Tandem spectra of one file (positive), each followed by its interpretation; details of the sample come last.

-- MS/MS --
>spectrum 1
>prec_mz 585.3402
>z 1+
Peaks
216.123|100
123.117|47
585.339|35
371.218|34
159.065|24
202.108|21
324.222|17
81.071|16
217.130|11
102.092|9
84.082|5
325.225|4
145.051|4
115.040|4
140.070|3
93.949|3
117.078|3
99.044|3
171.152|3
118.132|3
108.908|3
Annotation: Tentative composition C29H49N2O10+. (p = 0.58). Retention 259 s.
Assigned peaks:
585.339 C29H49N2O10+ (precursor)
371.218 C18H31N2O6+
216.123 C10H18NO4+
202.108 C9H16NO4+
159.065 C7H11O4+
123.117 C9H15+
102.092 C5H12NO+
84.082 C5H10N+
81.071 C6H9+

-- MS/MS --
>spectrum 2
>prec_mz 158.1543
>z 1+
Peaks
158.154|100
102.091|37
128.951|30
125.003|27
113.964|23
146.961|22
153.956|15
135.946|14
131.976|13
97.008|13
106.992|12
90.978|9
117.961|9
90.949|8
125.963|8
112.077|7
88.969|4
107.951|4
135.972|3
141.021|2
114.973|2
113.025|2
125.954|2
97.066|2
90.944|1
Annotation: Tentative composition C9H20NO+. Some main peaks are unassigned, so the spectrum may be mixed. Retention 244 s.

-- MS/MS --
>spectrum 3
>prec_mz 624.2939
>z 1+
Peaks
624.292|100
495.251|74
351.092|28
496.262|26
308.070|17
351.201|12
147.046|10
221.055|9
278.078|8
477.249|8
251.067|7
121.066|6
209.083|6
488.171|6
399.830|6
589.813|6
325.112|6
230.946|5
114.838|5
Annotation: Tentative composition C28H47N3NaO9S+. Class: Carboxylic acids and derivatives. This scan alone may not settle the call. (p = 0.81). Retention 243 s.
Assigned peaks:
624.292 C28H47N3NaO9S+ (precursor)
495.251 C23H40N2NaO6S+
488.171 C20H30N3O9S+
351.092 C14H18NNaO8+•

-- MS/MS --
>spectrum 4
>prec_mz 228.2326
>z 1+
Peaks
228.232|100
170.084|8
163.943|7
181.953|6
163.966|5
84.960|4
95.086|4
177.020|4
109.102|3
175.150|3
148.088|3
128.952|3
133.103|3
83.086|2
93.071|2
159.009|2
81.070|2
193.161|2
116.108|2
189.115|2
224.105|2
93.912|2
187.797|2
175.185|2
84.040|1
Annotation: Composition C14H30NO+; not identified further. This scan alone may not settle the call. Retention 253 s.

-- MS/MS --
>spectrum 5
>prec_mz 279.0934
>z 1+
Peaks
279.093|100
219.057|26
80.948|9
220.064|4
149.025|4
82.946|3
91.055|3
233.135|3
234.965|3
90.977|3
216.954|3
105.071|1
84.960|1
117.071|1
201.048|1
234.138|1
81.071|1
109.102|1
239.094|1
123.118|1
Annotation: Tentative composition C18H16OP+. Retention 247 s.

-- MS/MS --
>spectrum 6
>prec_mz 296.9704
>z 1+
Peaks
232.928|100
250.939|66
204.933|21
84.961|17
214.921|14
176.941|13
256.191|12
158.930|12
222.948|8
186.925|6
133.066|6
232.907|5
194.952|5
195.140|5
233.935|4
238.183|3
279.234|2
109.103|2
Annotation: Likely inorganic or metal-containing ion. (p = 0.80). Retention 253 s.

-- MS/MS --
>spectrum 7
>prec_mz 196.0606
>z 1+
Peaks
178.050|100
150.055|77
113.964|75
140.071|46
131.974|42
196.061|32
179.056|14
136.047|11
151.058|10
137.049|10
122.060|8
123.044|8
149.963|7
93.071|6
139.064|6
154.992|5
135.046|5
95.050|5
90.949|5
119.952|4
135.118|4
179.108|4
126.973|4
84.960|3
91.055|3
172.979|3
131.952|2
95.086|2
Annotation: Tentative composition C9H10NO4+. The call may need more than this one scan. (p = 0.72). Retention 257 s.
Chance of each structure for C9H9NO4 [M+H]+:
26% 2-Hydroxy-7-methoxy-2H-1,4-benzoxazin-3(4H)-one, COc1ccc2c(c1)OC(O)C(=O)N2
74% none of these
Assigned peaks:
196.061 C9H10NO4+ (precursor)
178.050 C9H8NO3+ (loss of H2O)
150.055 C8H8NO2+ (loss of CH2O2)
140.071 C7H10NO2+ (loss of C2O2)
123.044 C7H7O2+ (loss of C2H3NO2)
122.060 C7H8NO+ (loss of C2H2O3)
93.071 C7H9+

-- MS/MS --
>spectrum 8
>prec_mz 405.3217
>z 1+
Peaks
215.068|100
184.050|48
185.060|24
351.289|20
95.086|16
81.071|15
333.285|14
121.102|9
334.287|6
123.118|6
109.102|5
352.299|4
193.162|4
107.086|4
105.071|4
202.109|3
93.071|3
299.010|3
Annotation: Composition C22H45O6+; not identified further. This scan alone may not settle the call. Some main peaks are unassigned, so the spectrum may be mixed. Retention 256 s.

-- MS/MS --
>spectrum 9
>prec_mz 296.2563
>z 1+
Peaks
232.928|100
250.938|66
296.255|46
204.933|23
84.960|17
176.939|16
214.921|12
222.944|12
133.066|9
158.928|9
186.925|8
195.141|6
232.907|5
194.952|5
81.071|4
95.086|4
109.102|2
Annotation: Likely inorganic or metal-containing ion. (p = 0.80). Retention 261 s.

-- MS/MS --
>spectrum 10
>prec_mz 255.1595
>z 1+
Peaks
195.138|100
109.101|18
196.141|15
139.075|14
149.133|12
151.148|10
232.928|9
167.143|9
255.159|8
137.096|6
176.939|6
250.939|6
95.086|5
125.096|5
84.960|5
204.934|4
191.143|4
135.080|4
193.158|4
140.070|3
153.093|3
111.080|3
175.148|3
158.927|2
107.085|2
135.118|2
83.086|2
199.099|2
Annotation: Ion C14H23O4+, likely [M+H]+ of C14H22O4; structure open. (p = 0.89). Retention 249 s.
Assigned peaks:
255.159 C14H23O4+ (precursor)
195.138 C12H19O2+ (loss of C2H4O2)
191.143 C13H19O+ (loss of CH2O2 + H2O)
167.143 C11H19O+ (loss of C3H4O3)
151.148 C11H19+
149.133 C11H17+
139.075 C8H11O2+
137.096 C9H13O+
135.080 C9H11O+
125.096 C8H13O+
109.101 C8H13+
95.086 C7H11+

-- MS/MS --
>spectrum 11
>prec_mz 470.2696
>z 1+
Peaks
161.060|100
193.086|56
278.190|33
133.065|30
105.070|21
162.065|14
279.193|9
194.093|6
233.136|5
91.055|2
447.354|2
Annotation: By mass alone: 105.070 C8H9+. Tentative formulas, best first: C23H40N3O5S+, score 0.10. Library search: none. Retention 261 s.

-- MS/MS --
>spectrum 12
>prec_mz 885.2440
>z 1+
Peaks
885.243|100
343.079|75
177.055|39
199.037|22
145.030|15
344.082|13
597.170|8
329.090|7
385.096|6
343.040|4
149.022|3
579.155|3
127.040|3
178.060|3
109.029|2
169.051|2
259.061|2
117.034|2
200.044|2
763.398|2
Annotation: Tentatively COc1cc(C=CC(=O)OCC2OC(COC(C)=O)(OC3OC(COC(C)=O)C(O)C(OC(C)=O)C3OC(C)=O)C(OC(=O)C=Cc3ccc(O)c(OC)c3)C2O)ccc1O or a related isomer (C40H46O21, [M+Na]+). Class: Carboxylic acids and derivatives. (p = 0.53). Retention 249 s.
Chance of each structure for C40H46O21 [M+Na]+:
30% COc1cc(C=CC(=O)OCC2OC(COC(C)=O)(OC3OC(COC(C)=O)C(OC(C)=O)C(O)C3OC(C)=O)C(OC(=O)C=Cc3ccc(O)c(OC)c3)C2O)ccc1O
19% COc1cc(C=CC(=O)OCC2OC(COC(C)=O)(OC3OC(COC(C)=O)C(O)C(OC(C)=O)C3OC(C)=O)C(OC(=O)C=Cc3ccc(O)c(OC)c3)C2O)ccc1O
12% COc1cc(C=CC(=O)OCC2OC(COC(C)=O)(OC3OC(COC(C)=O)C(OC(C)=O)C(OC(C)=O)C3O)C(OC(=O)C=Cc3ccc(O)c(OC)c3)C2O)ccc1O
6% COc1cc(C=CC(=O)OCC2OC(CO)(OC3OC(COC(C)=O)C(OC(C)=O)C(OC(C)=O)C3OC(C)=O)C(OC(=O)C=Cc3ccc(O)c(OC)c3)C2O)ccc1O
33% none of these
Assigned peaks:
885.243 C40H46NaO21+ (precursor)
597.170 C32H30NaO10+
385.096 C11H22NaO13+
343.079 C16H16NaO7+
199.037 C10H8NaO3+
177.055 C10H9O3+

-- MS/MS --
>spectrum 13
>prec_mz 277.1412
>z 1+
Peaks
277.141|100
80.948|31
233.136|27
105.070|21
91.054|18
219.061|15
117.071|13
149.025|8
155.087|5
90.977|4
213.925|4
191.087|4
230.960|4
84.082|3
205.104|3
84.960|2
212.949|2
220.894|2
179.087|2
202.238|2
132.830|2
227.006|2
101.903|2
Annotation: By mass alone: 105.070 C8H9+, 91.054 C7H7+, 84.082 C5H10N+. Formula: undetermined. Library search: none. Retention 250 s.

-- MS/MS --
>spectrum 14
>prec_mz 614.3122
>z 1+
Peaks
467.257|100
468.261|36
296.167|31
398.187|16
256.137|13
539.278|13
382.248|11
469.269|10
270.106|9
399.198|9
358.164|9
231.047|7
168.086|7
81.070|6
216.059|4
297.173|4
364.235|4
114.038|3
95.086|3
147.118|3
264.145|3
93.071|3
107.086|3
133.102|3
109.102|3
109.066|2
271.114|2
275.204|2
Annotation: Ion C29H48N3O9S+, likely [M+H]+ of C29H47N3O9S; structure open. Class: Carboxylic acids and derivatives. This ion alone may not settle the call. (p = 0.75). Retention 258 s.
Assigned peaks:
539.278 C27H43N2O7S+ (loss of C2H5NO2)
469.269 C27H37N2O5+
467.257 C24H39N2O5S+
398.187 C19H30N2O5S+•
382.248 C23H32N3O2+
296.167 C16H26NO2S+
270.106 C15H16N3S+
256.137 C13H22NO2S+
216.059 C11H10N3S+
168.086 C5H14NO5+
81.070 C6H9+

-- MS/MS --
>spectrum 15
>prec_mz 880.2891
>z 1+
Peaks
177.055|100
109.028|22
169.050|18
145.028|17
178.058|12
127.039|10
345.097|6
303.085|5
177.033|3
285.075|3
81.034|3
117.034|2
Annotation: Tentatively COc1cc(C=CC(=O)OCC2OC(COC(C)=O)(OC3OC(COC(C)=O)C(O)C(OC(C)=O)C3OC(C)=O)C(OC(=O)C=Cc3ccc(O)c(OC)c3)C2O)ccc1O or a related isomer (C40H46O21, [M+NH4]+). Class: Carboxylic acids and derivatives. (p = 0.53). Retention 247 s.
Chance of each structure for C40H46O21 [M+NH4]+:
30% COc1cc(C=CC(=O)OCC2OC(COC(C)=O)(OC3OC(COC(C)=O)C(OC(C)=O)C(O)C3OC(C)=O)C(OC(=O)C=Cc3ccc(O)c(OC)c3)C2O)ccc1O
19% COc1cc(C=CC(=O)OCC2OC(COC(C)=O)(OC3OC(COC(C)=O)C(O)C(OC(C)=O)C3OC(C)=O)C(OC(=O)C=Cc3ccc(O)c(OC)c3)C2O)ccc1O
9% COc1cc(C=CC(=O)OCC2OC(COC(C)=O)(OC3OC(COC(C)=O)C(OC(C)=O)C(OC(C)=O)C3O)C(OC(=O)C=Cc3ccc(O)c(OC)c3)C2O)ccc1O
42% none of these
Assigned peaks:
345.097 C18H17O7+
303.085 C16H15O6+
177.055 C10H9O3+
169.050 C8H9O4+
145.028 C9H5O2+
127.039 C6H7O3+
109.028 C6H5O2+

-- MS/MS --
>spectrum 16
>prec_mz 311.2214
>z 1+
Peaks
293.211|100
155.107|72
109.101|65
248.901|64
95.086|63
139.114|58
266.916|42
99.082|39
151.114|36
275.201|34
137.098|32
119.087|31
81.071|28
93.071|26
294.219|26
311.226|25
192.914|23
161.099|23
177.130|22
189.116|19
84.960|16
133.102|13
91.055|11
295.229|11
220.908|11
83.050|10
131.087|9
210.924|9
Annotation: Composition C18H31O4+; not identified further. This scan alone may not settle the call. Retention 251 s.

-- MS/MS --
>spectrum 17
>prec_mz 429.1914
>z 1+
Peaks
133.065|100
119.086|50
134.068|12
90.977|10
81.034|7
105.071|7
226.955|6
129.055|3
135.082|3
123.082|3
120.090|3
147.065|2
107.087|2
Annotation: Tentative composition C24H29O7+. This ion alone may not settle the call. (p = 0.67). Retention 261 s.
Assigned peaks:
133.065 C9H9O+
119.086 C9H11+
81.034 C5H5O+

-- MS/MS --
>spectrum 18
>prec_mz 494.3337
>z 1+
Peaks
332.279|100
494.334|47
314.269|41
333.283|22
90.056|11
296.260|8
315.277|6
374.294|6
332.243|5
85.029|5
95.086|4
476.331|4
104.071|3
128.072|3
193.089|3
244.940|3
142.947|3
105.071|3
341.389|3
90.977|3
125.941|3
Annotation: Ion C24H48NO9+, likely [M+H]+ of C24H47NO9; structure open. (p = 0.85). Retention 248 s.
Assigned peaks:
494.334 C24H48NO9+ (precursor)
332.279 C18H38NO4+
332.243 C17H34NO5+
314.269 C18H36NO3+
95.086 C7H11+
90.056 C3H8NO2+
85.029 C4H5O2+

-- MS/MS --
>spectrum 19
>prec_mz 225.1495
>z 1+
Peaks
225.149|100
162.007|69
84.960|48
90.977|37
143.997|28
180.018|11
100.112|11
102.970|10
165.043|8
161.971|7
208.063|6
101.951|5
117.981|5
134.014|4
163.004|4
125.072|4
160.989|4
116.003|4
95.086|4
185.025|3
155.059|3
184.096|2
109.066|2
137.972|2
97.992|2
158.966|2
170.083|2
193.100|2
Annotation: Tentative composition C13H21O3+. This scan alone may not settle the call. Some main peaks are unassigned, so the spectrum may be mixed. Retention 250 s.

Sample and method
Organism: Zea mays with Bacillus subtilis
Mass spectrometer: Q-Exactive
Preparation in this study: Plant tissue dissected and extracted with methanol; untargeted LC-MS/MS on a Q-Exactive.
Extract: methanol
Material: corn plant tissue
Treatment: Bacillus subtilis inoculation
Data set: Corn-Bacillus Interaction V
Tags: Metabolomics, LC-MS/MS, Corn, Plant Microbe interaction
